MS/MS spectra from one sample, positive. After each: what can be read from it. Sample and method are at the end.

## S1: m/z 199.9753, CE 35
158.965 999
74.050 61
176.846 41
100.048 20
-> Reads as inorganic or metal-containing ion. (p = 0.65). Retention time: 757 s.

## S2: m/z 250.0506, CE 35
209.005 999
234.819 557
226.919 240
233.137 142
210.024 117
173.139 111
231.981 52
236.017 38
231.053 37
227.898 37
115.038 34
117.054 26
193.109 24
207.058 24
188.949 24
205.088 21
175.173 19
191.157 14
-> Reads as inorganic or metal-containing ion. A better scan would help confirm this. (p = 0.78). Retention time: 746 s.

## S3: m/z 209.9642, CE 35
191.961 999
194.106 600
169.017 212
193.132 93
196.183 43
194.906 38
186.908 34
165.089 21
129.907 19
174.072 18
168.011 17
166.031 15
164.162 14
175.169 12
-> Reads as inorganic or metal-containing ion. A better scan would help confirm this. (p = 0.78). Retention time: 729 s.

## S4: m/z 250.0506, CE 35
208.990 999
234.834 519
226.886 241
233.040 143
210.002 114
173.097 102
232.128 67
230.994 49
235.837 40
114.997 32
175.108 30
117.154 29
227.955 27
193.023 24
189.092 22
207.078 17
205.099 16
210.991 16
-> Reads as inorganic or metal-containing ion. A better scan would help confirm this. (p = 0.78). Retention time: 743 s.

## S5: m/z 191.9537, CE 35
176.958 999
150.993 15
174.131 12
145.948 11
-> Reads as inorganic or metal-containing ion. (p = 0.65). Retention time: 737 s.

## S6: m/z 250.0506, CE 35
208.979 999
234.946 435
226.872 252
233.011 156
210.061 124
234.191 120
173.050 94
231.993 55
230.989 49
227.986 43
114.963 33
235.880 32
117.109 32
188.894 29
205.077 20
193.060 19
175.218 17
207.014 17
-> Reads as inorganic or metal-containing ion. A better scan would help confirm this. (p = 0.78). Retention time: 736 s.

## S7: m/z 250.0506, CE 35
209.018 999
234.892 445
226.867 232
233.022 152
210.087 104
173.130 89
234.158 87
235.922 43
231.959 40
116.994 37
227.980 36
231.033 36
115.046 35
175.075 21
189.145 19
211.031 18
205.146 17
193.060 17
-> Reads as inorganic or metal-containing ion. A better scan would help confirm this. (p = 0.78). Retention time: 741 s.

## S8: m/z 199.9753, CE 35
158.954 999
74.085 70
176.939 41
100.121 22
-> Reads as inorganic or metal-containing ion. (p = 0.65). Retention time: 749 s.

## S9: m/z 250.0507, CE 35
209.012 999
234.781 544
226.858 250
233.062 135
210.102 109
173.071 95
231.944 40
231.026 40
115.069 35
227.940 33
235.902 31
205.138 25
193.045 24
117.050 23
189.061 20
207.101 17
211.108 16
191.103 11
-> Reads as inorganic or metal-containing ion. A better scan would help confirm this. (p = 0.78). Retention time: 738 s.

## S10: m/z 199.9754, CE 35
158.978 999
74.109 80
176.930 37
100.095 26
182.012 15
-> Reads as inorganic or metal-containing ion. (p = 0.65). Retention time: 747 s.

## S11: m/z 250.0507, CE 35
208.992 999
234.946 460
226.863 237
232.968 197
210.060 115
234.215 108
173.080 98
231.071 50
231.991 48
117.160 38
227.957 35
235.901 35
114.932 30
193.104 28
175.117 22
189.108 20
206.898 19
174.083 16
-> Reads as inorganic or metal-containing ion. A better scan would help confirm this. (p = 0.78). Retention time: 730 s.

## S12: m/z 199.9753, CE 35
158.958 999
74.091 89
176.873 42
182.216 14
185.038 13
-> Reads as inorganic or metal-containing ion. (p = 0.65) The spectrum may be mixed. Retention time: 737 s.

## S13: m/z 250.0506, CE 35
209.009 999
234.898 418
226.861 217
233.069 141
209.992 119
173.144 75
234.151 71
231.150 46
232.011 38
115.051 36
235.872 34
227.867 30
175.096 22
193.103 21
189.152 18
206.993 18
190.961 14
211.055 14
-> Reads as inorganic or metal-containing ion. A better scan would help confirm this. (p = 0.78). Retention time: 749 s.

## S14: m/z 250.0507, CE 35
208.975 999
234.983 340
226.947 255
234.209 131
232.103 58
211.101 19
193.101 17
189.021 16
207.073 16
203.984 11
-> Reads as inorganic or metal-containing ion. (p = 0.65). Retention time: 728 s.

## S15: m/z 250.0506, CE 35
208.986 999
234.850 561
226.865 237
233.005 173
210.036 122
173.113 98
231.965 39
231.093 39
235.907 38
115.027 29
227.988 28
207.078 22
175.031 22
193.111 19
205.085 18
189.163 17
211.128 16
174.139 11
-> Reads as inorganic or metal-containing ion. A better scan would help confirm this. (p = 0.78). Retention time: 733 s.

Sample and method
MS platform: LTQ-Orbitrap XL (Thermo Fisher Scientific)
Sample: blank or medium control
Dataset: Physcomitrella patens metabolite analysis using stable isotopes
